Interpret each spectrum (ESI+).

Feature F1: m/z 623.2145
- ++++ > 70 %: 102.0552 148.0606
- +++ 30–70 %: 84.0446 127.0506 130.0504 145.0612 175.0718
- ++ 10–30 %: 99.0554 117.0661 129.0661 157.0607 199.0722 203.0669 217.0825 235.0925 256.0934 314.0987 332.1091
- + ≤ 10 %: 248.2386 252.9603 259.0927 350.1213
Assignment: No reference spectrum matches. No formula scored well. By mass alone: 157.0607 C6H9N2O3+, 145.0612 C5H9N2O3+, 130.0504 C5H8NO3+, 129.0661 C5H9N2O2+, 127.0506 C5H7N2O2+, 117.0661 C4H9N2O2+, 102.0552 C4H8NO2+, 99.0554 C4H7N2O+, 84.0446 C4H6NO+. Commonly read as 84.0446 (glutamate or glutamine fragment), though other structures fit. Retention 0.5 min.

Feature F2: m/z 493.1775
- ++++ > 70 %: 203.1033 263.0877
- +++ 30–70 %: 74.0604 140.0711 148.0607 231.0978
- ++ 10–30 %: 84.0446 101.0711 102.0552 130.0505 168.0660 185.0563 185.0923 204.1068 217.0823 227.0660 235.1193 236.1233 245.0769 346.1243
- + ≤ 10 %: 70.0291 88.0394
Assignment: Ion C18H29N4O12+, likely [M+H]+ of C18H28N4O12; structure open. This scan alone may not settle the call. Retention 0.6 min.
Annotated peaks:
346.1243 = C13H20N3O8+
263.0877 = C9H15N2O7+
245.0769 = C9H13N2O6+
235.1193 = C11H15N4O2+
231.0978 = C9H15N2O5+
227.0660 = C9H11N2O5+
217.0823 = C8H13N2O5+
203.1033 = C8H15N2O4+
185.0923 = C8H13N2O3+
185.0563 = C7H9N2O4+
168.0660 = C8H10NO3+
148.0607 = C5H10NO4+
140.0711 = C7H10NO2+
130.0505 = C5H8NO3+
102.0552 = C4H8NO2+
101.0711 = C4H9N2O+
88.0394 = C3H6NO2+
84.0446 = C4H6NO+
74.0604 = C3H8NO+
70.0291 = C3H4NO+
Ranked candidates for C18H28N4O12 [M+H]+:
CC(O)C(N)C(=O)NC(CCC(=O)O)C(=O)NC(CC(=O)O)C(=O)NC(CCC(=O)O)C(=O)O (in silico) (13%)
not listed (87%)

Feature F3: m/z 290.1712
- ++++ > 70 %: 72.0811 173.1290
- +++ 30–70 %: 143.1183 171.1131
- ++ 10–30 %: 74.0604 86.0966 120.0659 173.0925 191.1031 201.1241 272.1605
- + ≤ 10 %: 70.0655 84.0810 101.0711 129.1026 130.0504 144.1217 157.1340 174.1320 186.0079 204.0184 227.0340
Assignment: [M+H]+ of C12H23N3O5; a weak lead is Val-Ala-Thr, CC(NC(=O)C(N)C(C)C)C(=O)NC(C(=O)O)C(C)O or something close to it. Retention 0.7 min.
Annotated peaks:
272.1605 = C12H22N3O4+ (H2O lost)
201.1241 = C9H17N2O3+ (C3H7NO2 lost)
191.1031 = C7H15N2O4+ (C5H9NO lost)
173.1290 = C8H17N2O2+
173.0925 = C7H13N2O3+
171.1131 = C8H15N2O2+
157.1340 = C8H17N2O+
143.1183 = C7H15N2O+
130.0504 = C5H8NO3+
129.1026 = C6H13N2O+
120.0659 = C4H10NO3+
101.0711 = C4H9N2O+
86.0966 = C5H12N+
84.0810 = C5H10N+
74.0604 = C3H8NO+
72.0811 = C4H10N+
70.0655 = C4H8N+
Ranked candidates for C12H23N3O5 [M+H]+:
Val-Ala-Thr, CC(NC(=O)C(N)C(C)C)C(=O)NC(C(=O)O)C(C)O (35%)
not listed (65%)

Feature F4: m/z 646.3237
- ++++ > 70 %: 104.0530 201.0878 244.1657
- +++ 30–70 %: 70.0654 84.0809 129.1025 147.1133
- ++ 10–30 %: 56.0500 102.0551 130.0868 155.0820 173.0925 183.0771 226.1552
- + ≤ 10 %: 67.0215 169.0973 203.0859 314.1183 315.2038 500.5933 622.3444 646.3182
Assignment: [M+H]+ of C27H47N7O9S; a weak lead is CSCCC(NC(=O)C(C)NC(=O)C(N)CCC(=O)O)C(=O)NC(C)C(=O)N1CCCC1C(=O)NC(CCCCN)C(=O)O or something close to it. Class: Polypeptides. Retention 0.9 min.
Annotated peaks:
646.3182 = C27H48N7O9S+ (precursor)
315.2038 = C14H27N4O4+
244.1657 = C11H22N3O3+
226.1552 = C11H20N3O2+
183.0771 = C8H11N2O3+
173.0925 = C7H13N2O3+
169.0973 = C8H13N2O2+
155.0820 = C7H11N2O2+
147.1133 = C6H15N2O2+
130.0868 = C6H12NO2+
129.1025 = C6H13N2O+
104.0530 = C4H10NS+
102.0551 = C4H8NO2+
84.0809 = C5H10N+
70.0654 = C4H8N+
56.0500 = C3H6N+
Ranked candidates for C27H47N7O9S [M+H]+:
CSCCC(NC(=O)C(C)NC(=O)C(N)CCC(=O)O)C(=O)NC(C)C(=O)N1CCCC1C(=O)NC(CCCCN)C(=O)O (56%)
not listed (44%)

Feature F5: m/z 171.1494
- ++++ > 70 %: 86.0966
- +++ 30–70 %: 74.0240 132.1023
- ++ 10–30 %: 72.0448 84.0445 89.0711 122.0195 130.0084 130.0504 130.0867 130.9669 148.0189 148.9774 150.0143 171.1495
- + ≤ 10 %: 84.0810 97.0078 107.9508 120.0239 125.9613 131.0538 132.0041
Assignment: Best ion formula, uncertain: C9H19N2O+. This spectrum alone may not be enough to confirm it. Some main peaks are unassigned, so the spectrum may be mixed. Retention 1.0 min.

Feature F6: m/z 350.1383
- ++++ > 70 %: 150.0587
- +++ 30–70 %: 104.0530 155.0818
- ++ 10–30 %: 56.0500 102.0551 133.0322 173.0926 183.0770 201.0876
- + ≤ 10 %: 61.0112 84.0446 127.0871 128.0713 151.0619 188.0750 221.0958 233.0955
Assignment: [M+H]+ of C13H23N3O6S; a weak lead is Glu-Ala-Met, CSCCC(NC(=O)C(C)NC(=O)C(N)CCC(=O)O)C(=O)O or something close to it. Retention 1.0 min.
Annotated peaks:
221.0958 = C8H17N2O3S+
201.0876 = C8H13N2O4+
183.0770 = C8H11N2O3+
173.0926 = C7H13N2O3+
155.0818 = C7H11N2O2+
150.0587 = C5H12NO2S+
133.0322 = C5H9O2S+
127.0871 = C6H11N2O+
104.0530 = C4H10NS+
102.0551 = C4H8NO2+
84.0446 = C4H6NO+
56.0500 = C3H6N+
Ranked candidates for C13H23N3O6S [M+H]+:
Glu-Ala-Met, CSCCC(NC(=O)C(C)NC(=O)C(N)CCC(=O)O)C(=O)O (63%)
not listed (37%)

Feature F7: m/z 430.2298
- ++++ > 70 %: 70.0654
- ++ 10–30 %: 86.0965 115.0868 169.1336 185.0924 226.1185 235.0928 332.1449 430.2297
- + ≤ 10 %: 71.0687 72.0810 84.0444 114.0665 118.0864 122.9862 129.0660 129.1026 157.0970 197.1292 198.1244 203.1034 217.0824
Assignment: Ion C18H32N5O7+, likely [M+H]+ of C18H31N5O7; structure open. Retention 1.0 min.
Annotated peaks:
430.2297 = C18H32N5O7+ (precursor)
332.1449 = C13H22N3O7+ (C5H10N2 lost)
235.0928 = C8H15N2O6+
226.1185 = C10H16N3O3+
203.1034 = C8H15N2O4+
197.1292 = C10H17N2O2+
185.0924 = C8H13N2O3+
169.1336 = C9H17N2O+
129.1026 = C6H13N2O+
115.0868 = C5H11N2O+
86.0965 = C5H12N+
84.0444 = C4H6NO+
72.0810 = C4H10N+
70.0654 = C4H8N+

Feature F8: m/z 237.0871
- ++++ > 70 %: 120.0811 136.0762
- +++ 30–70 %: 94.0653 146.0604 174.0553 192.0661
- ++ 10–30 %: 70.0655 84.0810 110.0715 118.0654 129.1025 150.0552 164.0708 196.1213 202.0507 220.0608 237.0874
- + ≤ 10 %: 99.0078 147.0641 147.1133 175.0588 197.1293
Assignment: Likely Formylkynurenine, NC(CC(=O)c1ccccc1NC=O)C(=O)O (C11H12N2O4, [M+H]+). Retention 1.2 min.
Annotated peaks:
237.0874 = C11H13N2O4+ (precursor)
220.0608 = C11H10NO4+ (NH3 lost)
202.0507 = C11H8NO3+ (H2O + NH3 lost)
192.0661 = C10H10NO3+ (CH3NO lost)
174.0553 = C10H8NO2+ (CH5NO2 lost)
164.0708 = C9H10NO2+ (C2H3NO2 lost)
150.0552 = C8H8NO2+ (C3H5NO2 lost)
146.0604 = C9H8NO+ (C2H5NO3 lost)
136.0762 = C8H10NO+
120.0811 = C8H10N+
118.0654 = C8H8N+
99.0078 = C4H3O3+
94.0653 = C6H8N+
84.0810 = C5H10N+
70.0655 = C4H8N+
Ranked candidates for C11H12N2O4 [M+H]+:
Formylkynurenine, NC(CC(=O)c1ccccc1NC=O)C(=O)O (89%)
not listed (11%)

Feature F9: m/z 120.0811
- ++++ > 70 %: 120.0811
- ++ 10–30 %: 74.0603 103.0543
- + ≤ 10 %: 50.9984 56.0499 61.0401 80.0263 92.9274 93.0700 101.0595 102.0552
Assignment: Best ion formula, uncertain: C8H10N+. This scan alone may not settle the call. Retention 1.2 min.
Annotated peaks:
120.0811 = C8H10N+ (precursor)
103.0543 = C8H7+ (NH3 lost)
93.0700 = C7H9+ (HCN lost)
56.0499 = C3H6N+ (C5H4 lost)

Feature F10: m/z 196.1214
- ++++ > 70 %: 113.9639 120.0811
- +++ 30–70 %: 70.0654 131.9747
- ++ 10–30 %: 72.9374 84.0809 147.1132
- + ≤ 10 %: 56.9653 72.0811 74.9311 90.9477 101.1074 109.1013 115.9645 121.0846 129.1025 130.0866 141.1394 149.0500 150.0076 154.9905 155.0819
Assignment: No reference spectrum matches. No formula scored well. By mass alone: 130.0866 C6H12NO2+, 129.1025 C6H13N2O+, 120.0811 C8H10N+. Commonly read as 120.0811 (phenylalanine immonium), though other structures fit. Retention 1.3 min.

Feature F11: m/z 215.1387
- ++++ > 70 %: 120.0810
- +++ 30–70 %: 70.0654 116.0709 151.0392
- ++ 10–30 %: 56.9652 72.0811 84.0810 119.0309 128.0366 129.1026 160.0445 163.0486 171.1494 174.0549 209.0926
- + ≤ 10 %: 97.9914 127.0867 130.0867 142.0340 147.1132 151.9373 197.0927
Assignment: Best ion formula, uncertain: C10H19N2O3+. Retention 1.4 min.
Annotated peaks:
171.1494 = C9H19N2O+ (CO2 lost)
147.1132 = C6H15N2O2+ (C4H4O lost)
130.0867 = C6H12NO2+ (C4H7NO lost)
129.1026 = C6H13N2O+ (C4H6O2 lost)
127.0867 = C6H11N2O+ (C4H8O2 lost)
120.0810 = C8H10N+ (C2H9NO3 lost)
116.0709 = C5H10NO2+ (C5H9NO lost)
84.0810 = C5H10N+
72.0811 = C4H10N+
70.0654 = C4H8N+

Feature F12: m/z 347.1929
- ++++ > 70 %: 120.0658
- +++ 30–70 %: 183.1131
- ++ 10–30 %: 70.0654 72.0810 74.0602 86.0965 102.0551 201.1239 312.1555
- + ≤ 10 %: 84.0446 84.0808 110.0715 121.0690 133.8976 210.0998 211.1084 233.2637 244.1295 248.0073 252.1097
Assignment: Ion C14H27N4O6+, likely [M+NH4]+ of C14H23N3O6; structure open. Retention 1.7 min.
Annotated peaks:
312.1555 = C14H22N3O5+ (H2O + NH3 lost)
244.1295 = C10H18N3O4+
211.1084 = C10H15N2O3+
201.1239 = C9H17N2O3+
183.1131 = C9H15N2O2+
120.0658 = C4H10NO3+
110.0715 = C5H8N3+
102.0551 = C4H8NO2+
86.0965 = C5H12N+
84.0446 = C4H6NO+
74.0602 = C3H8NO+
72.0810 = C4H10N+
70.0654 = C4H8N+

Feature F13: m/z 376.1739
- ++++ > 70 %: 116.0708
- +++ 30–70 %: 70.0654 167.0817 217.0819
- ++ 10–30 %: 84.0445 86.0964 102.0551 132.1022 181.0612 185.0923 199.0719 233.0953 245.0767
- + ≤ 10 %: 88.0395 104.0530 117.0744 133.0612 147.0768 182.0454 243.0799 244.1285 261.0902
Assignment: Ion C15H26N3O8+, likely [M+H]+ of C15H25N3O8; structure open. This scan alone may not settle the call. Retention 2.3 min.
Annotated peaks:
245.0767 = C9H13N2O6+
217.0819 = C8H13N2O5+
199.0719 = C8H11N2O4+
185.0923 = C8H13N2O3+
182.0454 = C8H8NO4+
181.0612 = C8H9N2O3+
167.0817 = C8H11N2O2+
147.0768 = C5H11N2O3+
132.1022 = C6H14NO2+
116.0708 = C5H10NO2+
102.0551 = C4H8NO2+
88.0395 = C3H6NO2+
86.0964 = C5H12N+
84.0445 = C4H6NO+
70.0654 = C4H8N+
Ranked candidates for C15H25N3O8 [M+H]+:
Glu-Asp-Ile, CCC(C)C(NC(=O)C(CC(=O)O)NC(=O)C(N)CCC(=O)O)C(=O)O (17%)
Glu-Asp-Leu, CC(C)CC(NC(=O)C(CC(=O)O)NC(=O)C(N)CCC(=O)O)C(=O)O (5%)
not listed (78%)

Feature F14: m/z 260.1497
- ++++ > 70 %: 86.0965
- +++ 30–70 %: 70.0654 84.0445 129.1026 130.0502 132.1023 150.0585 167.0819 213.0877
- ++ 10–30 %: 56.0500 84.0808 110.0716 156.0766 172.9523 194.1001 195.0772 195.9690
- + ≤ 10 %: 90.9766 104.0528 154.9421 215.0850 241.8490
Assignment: Best ion formula, uncertain: C12H22NO5+. Retention 2.4 min.
Annotated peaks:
132.1023 = C6H14NO2+
130.0502 = C5H8NO3+
86.0965 = C5H12N+
84.0808 = C5H10N+
84.0445 = C4H6NO+
70.0654 = C4H8N+
56.0500 = C3H6N+

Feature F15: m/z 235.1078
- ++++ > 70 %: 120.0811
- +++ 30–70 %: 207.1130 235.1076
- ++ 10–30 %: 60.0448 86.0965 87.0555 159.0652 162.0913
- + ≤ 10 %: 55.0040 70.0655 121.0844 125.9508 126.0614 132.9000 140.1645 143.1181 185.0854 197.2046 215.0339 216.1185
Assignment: [M+H]+ of C12H14N2O3; a weak lead is CYCLO(-PHE-SER), O=C1NC(Cc2ccccc2)C(=O)NC1CO or something close to it. Class: Carboxylic acids and derivatives. Retention 2.4 min.
Annotated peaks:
235.1076 = C12H15N2O3+ (precursor)
207.1130 = C11H15N2O2+ (CO lost)
162.0913 = C10H12NO+ (C2H3NO2 lost)
120.0811 = C8H10N+
87.0555 = C3H7N2O+
70.0655 = C4H8N+
60.0448 = C2H6NO+
Ranked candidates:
CYCLO(-PHE-SER), O=C1NC(Cc2ccccc2)C(=O)NC1CO as [M+H]+ (58%)
Ser-phe, NC(CO)C(=O)NC(Cc1ccccc1)C(=O)O as [M+H-H2O]+ (6%)
not listed (36%)

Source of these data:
Organism or sample type: Staphylococcus aureus
MS platform: Q Exactive
Preparation in this study: Culture supernatants sampled every 30 min up to 210 min; reverse phase C18 LC-MS/MS, positive electrospray, Q Exactive.
This injection: method: C18 reverse phase, positive mode, Q Exactive; medium: cation-adjusted Mueller-Hinton broth; material: culture supernatant; time: 180 min
Dataset: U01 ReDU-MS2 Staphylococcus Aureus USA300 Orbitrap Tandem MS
